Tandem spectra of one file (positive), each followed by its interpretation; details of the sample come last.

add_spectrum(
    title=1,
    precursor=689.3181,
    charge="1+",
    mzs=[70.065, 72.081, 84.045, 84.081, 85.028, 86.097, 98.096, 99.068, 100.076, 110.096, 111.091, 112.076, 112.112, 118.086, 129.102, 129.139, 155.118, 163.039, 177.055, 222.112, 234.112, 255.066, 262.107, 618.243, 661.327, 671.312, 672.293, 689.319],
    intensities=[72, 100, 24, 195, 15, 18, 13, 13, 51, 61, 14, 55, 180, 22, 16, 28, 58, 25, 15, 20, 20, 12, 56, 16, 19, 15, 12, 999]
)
Ranked ion formulas (unconfirmed): C38H49N4O4S2+ (score 0.72, explains 100%); C37H45N4O9+ (score 0.21, explains 97%). Top candidate: [M+H]+ of C38H48N4O4S2. If C38H49N4O4S2+: peaks explained: 672.293 C38H46N3O4S2+, 661.327 C37H49N4O3S2+, 618.243 C34H40N3O4S2+, 262.107 C14H16NO4+, 234.112 C13H16NO3+, 222.112 C12H16NO3+, 177.055 C10H9O3+, 163.039 C9H7O3+, 155.118 C8H15N2O+, 129.139 C7H17N2+, 129.102 C6H13N2O+, 118.086 C5H12NO2+, 112.112 C7H14N+, 112.076 C6H10NO+, 111.091 C6H11N2+, 110.096 C7H12N+, 100.076 C5H10NO+, 98.096 C6H12N+, 86.097 C5H12N+, 85.028 C4H5O2+, 84.081 C5H10N+, 84.045 C4H6NO+, 72.081 C4H10N+, 70.065 C4H8N+. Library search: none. tR 7.7 min.

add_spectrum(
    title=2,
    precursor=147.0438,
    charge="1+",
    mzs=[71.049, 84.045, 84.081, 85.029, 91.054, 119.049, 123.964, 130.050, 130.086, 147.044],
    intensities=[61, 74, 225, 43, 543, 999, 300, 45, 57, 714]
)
Losses from the precursor: CO to 119.049. Low-mass fragments fit 91.054 C7H7+, 84.081 C5H10N+, 84.045 C4H6NO+, 71.049 C4H7O+. Often a marker: 91.054 (benzyl or tropylium), 84.081 (lysine or pipecolate immonium); isomers are possible. Formula: undetermined. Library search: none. tR 7.7 min.

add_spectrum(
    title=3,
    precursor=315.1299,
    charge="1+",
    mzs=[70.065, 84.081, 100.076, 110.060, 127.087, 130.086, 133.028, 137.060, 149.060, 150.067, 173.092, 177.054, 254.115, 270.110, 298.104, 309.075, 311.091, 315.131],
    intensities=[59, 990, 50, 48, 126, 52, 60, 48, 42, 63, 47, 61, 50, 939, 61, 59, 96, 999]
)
Losses from the precursor: CH3NO to 270.110. Low-mass fragments fit 130.086 C6H12NO2+, 127.087 C6H11N2O+, 100.076 C5H10NO+, 84.081 C5H10N+, 70.065 C4H8N+. Often a marker: 84.081 (lysine or pipecolate immonium); isomers are possible. Ranked ion formulas (unconfirmed): C18H17F2N2O+ (score 0.09, explains 59%). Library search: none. tR 7.8 min.

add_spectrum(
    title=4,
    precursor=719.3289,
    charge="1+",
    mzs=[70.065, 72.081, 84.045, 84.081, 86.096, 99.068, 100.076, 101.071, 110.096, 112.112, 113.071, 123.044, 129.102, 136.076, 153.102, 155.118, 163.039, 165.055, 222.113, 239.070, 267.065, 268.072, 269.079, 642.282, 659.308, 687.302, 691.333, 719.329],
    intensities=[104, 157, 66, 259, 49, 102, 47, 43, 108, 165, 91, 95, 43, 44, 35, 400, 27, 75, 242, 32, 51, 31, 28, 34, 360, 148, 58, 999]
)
Losses from the precursor: CO to 691.333, CH4O to 687.302, C2H4O2 to 659.308. Low-mass fragments fit 155.118 C8H15N2O+, 153.102 C8H13N2O+, 136.076 C8H10NO+, 129.102 C6H13N2O+, 123.044 C7H7O2+, 113.071 C5H9N2O+, 112.112 C7H14N+, 110.096 C7H12N+, 101.071 C4H9N2O+, 100.076 C5H10NO+, 86.096 C5H12N+, 84.081 C5H10N+, 84.045 C4H6NO+, 72.081 C4H10N+, 70.065 C4H8N+. Often a marker: 84.081 (lysine or pipecolate immonium), 84.045 (glutamate or glutamine fragment), 70.065 (proline immonium); isomers are possible. Formula: undetermined. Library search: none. tR 7.9 min.

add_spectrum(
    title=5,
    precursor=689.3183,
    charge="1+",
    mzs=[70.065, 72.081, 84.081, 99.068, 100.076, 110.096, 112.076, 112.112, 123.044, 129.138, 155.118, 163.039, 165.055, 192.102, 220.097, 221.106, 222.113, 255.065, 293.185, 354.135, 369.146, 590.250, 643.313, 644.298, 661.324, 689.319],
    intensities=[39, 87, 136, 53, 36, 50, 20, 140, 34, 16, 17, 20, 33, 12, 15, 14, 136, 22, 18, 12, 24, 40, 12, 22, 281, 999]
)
Losses from the precursor: CO to 661.324. Low-mass fragments fit 155.118 C8H15N2O+, 129.138 C7H17N2+, 123.044 C7H7O2+, 112.112 C7H14N+, 112.076 C6H10NO+, 110.096 C7H12N+, 100.076 C5H10NO+, 84.081 C5H10N+, 72.081 C4H10N+, 70.065 C4H8N+. Often a marker: 84.081 (lysine or pipecolate immonium); isomers are possible. Ranked ion formulas (unconfirmed): C37H45N4O9+ (score 0.24, explains 100%). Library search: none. tR 7.9 min.

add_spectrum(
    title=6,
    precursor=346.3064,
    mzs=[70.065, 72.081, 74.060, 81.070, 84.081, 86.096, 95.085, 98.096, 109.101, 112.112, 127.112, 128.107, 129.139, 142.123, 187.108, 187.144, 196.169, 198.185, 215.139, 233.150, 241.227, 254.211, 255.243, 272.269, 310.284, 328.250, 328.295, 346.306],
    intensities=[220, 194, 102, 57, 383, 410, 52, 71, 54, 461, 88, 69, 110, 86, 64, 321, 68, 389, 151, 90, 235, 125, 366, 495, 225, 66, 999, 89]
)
Ion formula probably C18H40N3O3+. This scan alone may not settle the call. (p = 0.70). tR 8.0 min.
Annotated peaks: 70.065 C4H8N+; 72.081 C4H10N+; 74.060 C3H8NO+; 81.070 C6H9+; 84.081 C5H10N+; 86.096 C5H12N+; 95.085 C7H11+; 98.096 C6H12N+; 109.101 C8H13+; 112.112 C7H14N+; 127.112 C8H15O+; 128.107 C7H14NO+; 129.139 C7H17N2+; 142.123 C8H16NO+; 187.108 C8H15N2O3+; 187.144 C9H19N2O2+; 198.185 C12H24NO+; 241.227 C14H29N2O+; 254.211 C15H28NO2+; 255.243 C15H31N2O+; 272.269 C15H34N3O+; 310.284 C18H36N3O+; 328.295 C18H38N3O2+; 346.306 precursor

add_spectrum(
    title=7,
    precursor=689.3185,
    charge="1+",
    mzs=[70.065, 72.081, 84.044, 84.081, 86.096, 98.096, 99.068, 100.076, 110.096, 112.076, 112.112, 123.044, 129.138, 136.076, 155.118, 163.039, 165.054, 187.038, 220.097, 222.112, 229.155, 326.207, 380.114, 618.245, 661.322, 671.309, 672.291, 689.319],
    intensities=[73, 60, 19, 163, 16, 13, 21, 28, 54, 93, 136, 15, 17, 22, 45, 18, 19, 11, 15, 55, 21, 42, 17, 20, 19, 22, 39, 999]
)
Losses from the precursor: NH3 to 672.291, H2O to 671.309, CO to 661.322. Low-mass fragments fit 155.118 C8H15N2O+, 136.076 C8H10NO+, 129.138 C7H17N2+, 123.044 C7H7O2+, 112.112 C7H14N+, 112.076 C6H10NO+, 110.096 C7H12N+, 100.076 C5H10NO+, 98.096 C6H12N+, 86.096 C5H12N+, 84.081 C5H10N+, 84.044 C4H6NO+, 72.081 C4H10N+, 70.065 C4H8N+. Often a marker: 84.081 (lysine or pipecolate immonium), 70.065 (proline immonium); isomers are possible. Ranked ion formulas (unconfirmed): C37H45N4O9+ (score 0.38, explains 100%). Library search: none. tR 8.1 min.

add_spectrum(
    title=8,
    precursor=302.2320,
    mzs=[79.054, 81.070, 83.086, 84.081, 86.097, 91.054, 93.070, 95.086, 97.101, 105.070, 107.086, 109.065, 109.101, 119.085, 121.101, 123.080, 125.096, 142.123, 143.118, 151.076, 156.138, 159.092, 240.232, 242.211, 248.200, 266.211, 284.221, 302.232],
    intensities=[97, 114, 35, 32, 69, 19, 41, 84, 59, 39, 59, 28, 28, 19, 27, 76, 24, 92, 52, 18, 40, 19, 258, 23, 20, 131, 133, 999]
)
Ion formula probably C16H32NO4+. This scan alone may not settle the call. (p = 0.86). tR 8.1 min.
Possible structures for C16H31NO4 [M+H]+ (probability): CC1NC(CCCCCCCC(O)CC(=O)O)CCC1O (in silico) (0.15); none of these (0.85)
Annotated peaks: 79.054 C6H7+; 81.070 C6H9+; 83.086 C6H11+; 84.081 C5H10N+; 86.097 C5H12N+; 91.054 C7H7+; 93.070 C7H9+; 95.086 C7H11+; 97.101 C7H13+; 105.070 C8H9+; 107.086 C8H11+; 109.065 C7H9O+; 109.101 C8H13+; 119.085 C9H11+; 121.101 C9H13+; 123.080 C8H11O+; 125.096 C8H13O+; 142.123 C8H16NO+; 151.076 C9H11O2+; 156.138 C9H18NO+; 240.232 C15H30NO+; 242.211 C14H28NO2+; 248.200 C16H26NO+; 266.211 C16H28NO2+; 284.221 C16H30NO3+; 302.232 precursor

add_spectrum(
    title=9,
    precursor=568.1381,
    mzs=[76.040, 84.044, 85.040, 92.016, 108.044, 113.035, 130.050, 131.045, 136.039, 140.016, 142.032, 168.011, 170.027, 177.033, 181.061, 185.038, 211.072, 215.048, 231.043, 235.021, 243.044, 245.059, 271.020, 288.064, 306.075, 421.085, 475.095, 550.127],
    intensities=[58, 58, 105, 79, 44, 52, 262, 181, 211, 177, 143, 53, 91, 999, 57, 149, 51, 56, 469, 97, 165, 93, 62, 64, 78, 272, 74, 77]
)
Ion formula probably C19H30N5O11S2+. Another ion of the same compound would help confirm this. (p = 0.75). tR 8.2 min.
Annotated peaks: 76.040 C2H6NO2+; 84.044 C4H6NO+; 85.040 C3H5N2O+; 92.016 C2H6NOS+; 108.044 C6H6NO+; 113.035 C4H5N2O2+; 130.050 C5H8NO3+; 131.045 C4H7N2O3+; 136.039 C7H6NO2+; 140.016 C6H6NOS+; 142.032 C6H8NOS+; 168.011 C7H6NO2S+; 170.027 C7H8NO2S+; 181.061 C8H9N2O3+; 211.072 C9H11N2O4+; 475.095 C17H23N4O8S2+; 550.127 C19H28N5O10S2+

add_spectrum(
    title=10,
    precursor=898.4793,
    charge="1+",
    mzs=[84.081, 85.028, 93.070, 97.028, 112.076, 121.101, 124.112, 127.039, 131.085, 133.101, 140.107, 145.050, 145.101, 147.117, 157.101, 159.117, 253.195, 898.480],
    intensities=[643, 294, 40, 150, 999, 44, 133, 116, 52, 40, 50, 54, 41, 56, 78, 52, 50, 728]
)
Ion formula C45H72NO17+; adduct and structure open. This scan alone may not settle the call. (p = 0.95). tR 8.2 min.
Annotated peaks: 84.081 C5H10N+; 85.028 C4H5O2+; 93.070 C7H9+; 97.028 C5H5O2+; 112.076 C6H10NO+; 121.101 C9H13+; 124.112 C8H14N+; 127.039 C6H7O3+; 131.085 C10H11+; 133.101 C10H13+; 140.107 C8H14NO+; 145.050 C6H9O4+; 145.101 C11H13+; 147.117 C11H15+; 157.101 C12H13+; 159.117 C12H15+; 253.195 C19H25+; 898.480 precursor

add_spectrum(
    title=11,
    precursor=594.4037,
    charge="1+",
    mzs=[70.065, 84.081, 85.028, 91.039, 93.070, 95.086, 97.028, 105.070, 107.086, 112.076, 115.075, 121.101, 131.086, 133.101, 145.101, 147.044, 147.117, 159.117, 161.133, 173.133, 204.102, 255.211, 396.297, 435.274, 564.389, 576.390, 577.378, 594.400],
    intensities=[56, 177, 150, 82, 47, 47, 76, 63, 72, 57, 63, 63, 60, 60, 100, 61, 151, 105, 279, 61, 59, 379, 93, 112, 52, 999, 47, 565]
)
Low-mass fragments fit 173.133 C13H17+, 161.133 C12H17+, 159.117 C12H15+, 147.117 C11H15+, 145.101 C11H13+, 133.101 C10H13+, 131.086 C10H11+, 121.101 C9H13+, 115.075 C6H11O2+, 112.076 C6H10NO+, 107.086 C8H11+, 105.070 C8H9+, 97.028 C5H5O2+, 91.039 C3H7O3+, 85.028 C4H5O2+, 84.081 C5H10N+, 70.065 C4H8N+. Often a marker: 84.081 (lysine or pipecolate immonium); isomers are possible. Formula: undetermined. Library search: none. tR 8.4 min.

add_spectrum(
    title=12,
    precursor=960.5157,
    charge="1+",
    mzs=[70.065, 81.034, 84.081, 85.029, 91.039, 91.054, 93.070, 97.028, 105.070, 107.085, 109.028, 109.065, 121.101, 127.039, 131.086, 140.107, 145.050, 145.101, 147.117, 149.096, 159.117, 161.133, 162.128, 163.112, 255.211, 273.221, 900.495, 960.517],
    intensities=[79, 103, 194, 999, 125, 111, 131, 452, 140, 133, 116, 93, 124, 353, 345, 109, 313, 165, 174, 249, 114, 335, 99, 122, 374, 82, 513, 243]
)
Ion C47H78NO19+, likely [M+H]+ of C47H77NO19; structure open. Class: Steroids and steroid derivatives. (p = 0.80). tR 8.5 min.
Possible structures for C47H77NO19 [M+H]+ (probability): CC(=O)OC1CC(C)CNC12OC1CC3C4CCC5CC(OC6OC(CO)C(OC7OC(CO)C(O)C(O)C7OC7OC(CO)C(O)C(O)C7O)C(O)C6O)CCC5(C)C4CCC3(C)C1C2C (in silico) (0.12); CC(=O)OC1CC(C)CNC12OC1CC3C4CCC5CC(OC6OC(CO)C(O)C(OC7OC(CO)C(O)C(O)C7O)C6OC6OC(CO)C(O)C(O)C6O)CCC5(C)C4CCC3(C)C1C2C (in silico) (0.04); none of these (0.84)
Annotated peaks: 70.065 C4H8N+; 81.034 C5H5O+; 84.081 C5H10N+; 85.029 C4H5O2+; 91.039 C3H7O3+; 91.054 C7H7+; 93.070 C7H9+; 97.028 C5H5O2+; 105.070 C8H9+; 107.085 C8H11+; 109.028 C6H5O2+; 109.065 C7H9O+; 121.101 C9H13+; 127.039 C6H7O3+; 131.086 C10H11+; 140.107 C8H14NO+; 145.050 C6H9O4+; 145.101 C11H13+; 147.117 C11H15+; 149.096 C10H13O+; 159.117 C12H15+; 161.133 C12H17+; 162.128 C11H16N+; 163.112 C11H15O+; 255.211 C19H27+; 273.221 C19H29O+; 900.495 C45H74NO17+; 960.517 precursor

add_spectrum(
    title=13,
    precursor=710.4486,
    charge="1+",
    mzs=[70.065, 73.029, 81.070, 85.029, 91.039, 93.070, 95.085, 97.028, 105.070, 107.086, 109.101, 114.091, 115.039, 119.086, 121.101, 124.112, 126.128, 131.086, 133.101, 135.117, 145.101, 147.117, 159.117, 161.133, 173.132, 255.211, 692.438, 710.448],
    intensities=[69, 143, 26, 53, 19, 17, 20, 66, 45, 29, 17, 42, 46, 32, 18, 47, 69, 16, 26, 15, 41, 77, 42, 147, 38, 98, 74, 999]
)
[M+H]+ of C38H63NO11; a weak lead is CC1CCC2(NC1)OC1CC3C4CCC5CC(OC6OC(CO)C(OC7OCC(O)C(O)C7O)C(O)C6O)CCC5(C)C4CCC3(C)C1C2C or something close to it. Class: Steroids and steroid derivatives. (p = 0.51). tR 8.5 min.
Possible structures for C38H63NO11 [M+H]+ (probability): CC1CCC2(NC1)OC1CC3C4CCC5CC(OC6OC(CO)C(OC7OCC(O)C(O)C7O)C(O)C6O)CCC5(C)C4CCC3(C)C1C2C (0.33); CC1CCC2(NC1)OC1CC3C4CCC5CC(OC6OC(CO)C(O)C(OC7OCC(O)C(O)C7O)C6O)CCC5(C)C4CCC3(C)C1C2C (0.04); CC1CCC2(NC1)OC1CC3C4CCC5CC(OC6OC(COC7OCC(O)C(O)C7O)C(O)C(O)C6O)CCC5(C)C4CCC3(C)C1C2C (0.03); none of these (0.60)
Annotated peaks: 70.065 C4H8N+; 73.029 C3H5O2+; 81.070 C6H9+; 85.029 C4H5O2+; 91.039 C3H7O3+; 93.070 C7H9+; 95.085 C7H11+; 97.028 C5H5O2+; 105.070 C8H9+; 107.086 C8H11+; 109.101 C8H13+; 114.091 C6H12NO+; 115.039 C5H7O3+; 119.086 C9H11+; 121.101 C9H13+; 124.112 C8H14N+; 126.128 C8H16N+; 131.086 C10H11+; 133.101 C10H13+; 135.117 C10H15+; 145.101 C11H13+; 147.117 C11H15+; 159.117 C12H15+; 161.133 C12H17+; 173.132 C13H17+; 255.211 C19H27+; 692.438 C38H62NO10+; 710.448 precursor

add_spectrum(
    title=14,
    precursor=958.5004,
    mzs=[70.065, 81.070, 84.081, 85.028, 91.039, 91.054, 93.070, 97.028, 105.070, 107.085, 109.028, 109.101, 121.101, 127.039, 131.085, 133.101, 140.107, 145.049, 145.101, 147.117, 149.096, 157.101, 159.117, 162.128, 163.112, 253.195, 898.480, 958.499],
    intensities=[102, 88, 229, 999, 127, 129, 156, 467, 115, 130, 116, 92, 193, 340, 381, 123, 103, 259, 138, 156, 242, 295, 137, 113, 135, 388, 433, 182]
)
Ion C47H76NO19+, likely [M+H]+ of C47H75NO19; structure open. (p = 0.83). tR 8.6 min.
Possible structures for C47H75NO19 [M+H]+ (probability): CC(=O)OC1CC(C)CNC12OC1CC3C4CC=C5CC(OC6OC(CO)C(OC7OC(CO)C(O)C(O)C7OC7OC(CO)C(O)C(O)C7O)C(O)C6O)CCC5(C)C4CCC3(C)C1C2C (in silico) (0.12); none of these (0.88)
Annotated peaks: 70.065 C4H8N+; 81.070 C6H9+; 84.081 C5H10N+; 85.028 C4H5O2+; 91.039 C3H7O3+; 91.054 C7H7+; 93.070 C7H9+; 97.028 C5H5O2+; 105.070 C8H9+; 107.085 C8H11+; 109.028 C6H5O2+; 109.101 C8H13+; 121.101 C9H13+; 127.039 C6H7O3+; 131.085 C10H11+; 133.101 C10H13+; 140.107 C8H14NO+; 145.049 C6H9O4+; 145.101 C11H13+; 147.117 C11H15+; 149.096 C10H13O+; 157.101 C12H13+; 159.117 C12H15+; 162.128 C11H16N+; 163.112 C11H15O+; 253.195 C19H25+; 898.480 C45H72NO17+; 958.499 precursor

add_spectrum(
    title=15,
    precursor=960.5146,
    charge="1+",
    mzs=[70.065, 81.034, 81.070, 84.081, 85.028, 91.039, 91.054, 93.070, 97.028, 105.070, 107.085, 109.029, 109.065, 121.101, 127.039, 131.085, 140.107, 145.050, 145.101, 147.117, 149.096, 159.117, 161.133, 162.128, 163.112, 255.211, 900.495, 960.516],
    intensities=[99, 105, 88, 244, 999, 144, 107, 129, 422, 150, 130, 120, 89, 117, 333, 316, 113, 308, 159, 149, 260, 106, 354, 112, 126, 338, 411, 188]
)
Ion C47H78NO19+, likely [M+H]+ of C47H77NO19; structure open. (p = 0.80). tR 8.6 min.
Possible structures for C47H77NO19 [M+H]+ (probability): CC(=O)OC1CC(C)CNC12OC1CC3C4CCC5CC(OC6OC(CO)C(OC7OC(CO)C(O)C(O)C7OC7OC(CO)C(O)C(O)C7O)C(O)C6O)CCC5(C)C4CCC3(C)C1C2C (in silico) (0.12); CC(=O)OC1CC(C)CNC12OC1CC3C4CCC5CC(OC6OC(CO)C(O)C(OC7OC(CO)C(O)C(O)C7O)C6OC6OC(CO)C(O)C(O)C6O)CCC5(C)C4CCC3(C)C1C2C (in silico) (0.04); none of these (0.84)
Annotated peaks: 70.065 C4H8N+; 81.034 C5H5O+; 81.070 C6H9+; 84.081 C5H10N+; 85.028 C4H5O2+; 91.039 C3H7O3+; 91.054 C7H7+; 93.070 C7H9+; 97.028 C5H5O2+; 105.070 C8H9+; 107.085 C8H11+; 109.029 C6H5O2+; 109.065 C7H9O+; 121.101 C9H13+; 127.039 C6H7O3+; 131.085 C10H11+; 140.107 C8H14NO+; 145.050 C6H9O4+; 145.101 C11H13+; 147.117 C11H15+; 149.096 C10H13O+; 159.117 C12H15+; 161.133 C12H17+; 162.128 C11H16N+; 163.112 C11H15O+; 255.211 C19H27+; 900.495 C45H74NO17+; 960.516 precursor

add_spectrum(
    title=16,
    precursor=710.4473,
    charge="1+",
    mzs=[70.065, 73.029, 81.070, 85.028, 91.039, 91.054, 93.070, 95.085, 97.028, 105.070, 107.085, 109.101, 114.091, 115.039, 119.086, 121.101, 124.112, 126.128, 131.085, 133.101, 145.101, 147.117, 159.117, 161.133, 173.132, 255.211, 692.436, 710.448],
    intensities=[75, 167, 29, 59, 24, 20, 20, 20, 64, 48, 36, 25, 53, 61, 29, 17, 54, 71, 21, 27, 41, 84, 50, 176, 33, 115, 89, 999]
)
[M+H]+ of C38H63NO11; a weak lead is CC1CCC2(NC1)OC1CC3C4CCC5CC(OC6OC(CO)C(OC7OCC(O)C(O)C7O)C(O)C6O)CCC5(C)C4CCC3(C)C1C2C or something close to it. (p = 0.51). tR 8.6 min.
Possible structures for C38H63NO11 [M+H]+ (probability): CC1CCC2(NC1)OC1CC3C4CCC5CC(OC6OC(CO)C(OC7OCC(O)C(O)C7O)C(O)C6O)CCC5(C)C4CCC3(C)C1C2C (0.33); CC1CCC2(NC1)OC1CC3C4CCC5CC(OC6OC(CO)C(O)C(OC7OCC(O)C(O)C7O)C6O)CCC5(C)C4CCC3(C)C1C2C (0.04); CC1CCC2(NC1)OC1CC3C4CCC5CC(OC6OC(COC7OCC(O)C(O)C7O)C(O)C(O)C6O)CCC5(C)C4CCC3(C)C1C2C (0.03); none of these (0.60)
Annotated peaks: 70.065 C4H8N+; 73.029 C3H5O2+; 81.070 C6H9+; 85.028 C4H5O2+; 91.039 C3H7O3+; 91.054 C7H7+; 93.070 C7H9+; 95.085 C7H11+; 97.028 C5H5O2+; 105.070 C8H9+; 107.085 C8H11+; 109.101 C8H13+; 114.091 C6H12NO+; 115.039 C5H7O3+; 119.086 C9H11+; 121.101 C9H13+; 124.112 C8H14N+; 126.128 C8H16N+; 131.085 C10H11+; 133.101 C10H13+; 145.101 C11H13+; 147.117 C11H15+; 159.117 C12H15+; 161.133 C12H17+; 173.132 C13H17+; 255.211 C19H27+; 692.436 C38H62NO10+; 710.448 precursor

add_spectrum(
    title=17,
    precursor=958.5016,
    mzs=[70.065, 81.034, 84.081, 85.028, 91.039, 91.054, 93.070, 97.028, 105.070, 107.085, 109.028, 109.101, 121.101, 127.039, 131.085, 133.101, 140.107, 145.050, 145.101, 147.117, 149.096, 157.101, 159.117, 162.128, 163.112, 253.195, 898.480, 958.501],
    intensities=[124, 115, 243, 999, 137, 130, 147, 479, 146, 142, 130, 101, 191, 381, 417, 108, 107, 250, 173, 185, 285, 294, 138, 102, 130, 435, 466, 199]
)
Ion C47H76NO19+, likely [M+H]+ of C47H75NO19; structure open. Class: Steroids and steroid derivatives. (p = 0.83). tR 8.6 min.
Possible structures for C47H75NO19 [M+H]+ (probability): CC(=O)OC1CC(C)CNC12OC1CC3C4CC=C5CC(OC6OC(CO)C(OC7OC(CO)C(O)C(O)C7OC7OC(CO)C(O)C(O)C7O)C(O)C6O)CCC5(C)C4CCC3(C)C1C2C (in silico) (0.12); none of these (0.88)
Annotated peaks: 70.065 C4H8N+; 81.034 C5H5O+; 84.081 C5H10N+; 85.028 C4H5O2+; 91.039 C3H7O3+; 91.054 C7H7+; 93.070 C7H9+; 97.028 C5H5O2+; 105.070 C8H9+; 107.085 C8H11+; 109.028 C6H5O2+; 109.101 C8H13+; 121.101 C9H13+; 127.039 C6H7O3+; 131.085 C10H11+; 133.101 C10H13+; 140.107 C8H14NO+; 145.050 C6H9O4+; 145.101 C11H13+; 147.117 C11H15+; 149.096 C10H13O+; 157.101 C12H13+; 159.117 C12H15+; 162.128 C11H16N+; 163.112 C11H15O+; 253.195 C19H25+; 898.480 C45H72NO17+; 958.501 precursor

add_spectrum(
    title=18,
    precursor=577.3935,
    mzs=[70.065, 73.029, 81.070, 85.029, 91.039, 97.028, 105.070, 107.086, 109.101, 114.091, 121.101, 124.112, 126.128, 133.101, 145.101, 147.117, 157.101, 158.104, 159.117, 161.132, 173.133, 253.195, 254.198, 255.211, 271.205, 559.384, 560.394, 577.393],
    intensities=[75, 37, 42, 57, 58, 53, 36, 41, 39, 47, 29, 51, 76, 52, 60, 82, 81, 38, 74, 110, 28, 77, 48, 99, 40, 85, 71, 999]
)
Ion C33H54NO7+, likely [M+H]+ of C33H53NO7; structure open. What was isolated is the M+1 isotope of that ion. (p = 0.82). tR 8.6 min.

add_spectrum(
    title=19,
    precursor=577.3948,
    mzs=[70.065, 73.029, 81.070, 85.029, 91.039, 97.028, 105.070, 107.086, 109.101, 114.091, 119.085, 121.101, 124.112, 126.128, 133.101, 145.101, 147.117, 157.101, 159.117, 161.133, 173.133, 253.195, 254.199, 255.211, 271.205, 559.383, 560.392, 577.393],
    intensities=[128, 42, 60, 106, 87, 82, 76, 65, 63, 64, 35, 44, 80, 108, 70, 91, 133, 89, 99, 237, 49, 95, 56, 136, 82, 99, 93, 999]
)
Ion C33H54NO7+, likely [M+H]+ of C33H53NO7; structure open. What was isolated is the M+1 isotope of that ion. (p = 0.77). tR 8.6 min.

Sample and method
Organism or sample type: Solanum lycopersicum
MS platform: Q Exactive
Run details: method: Scherzo column, positive ESI, Q Exactive; material: Leaves; extract: methanol-water (1:1)
Project: Tomato Endophyte Positive Mode
Tags: Tomato, Endophyte
MassIVE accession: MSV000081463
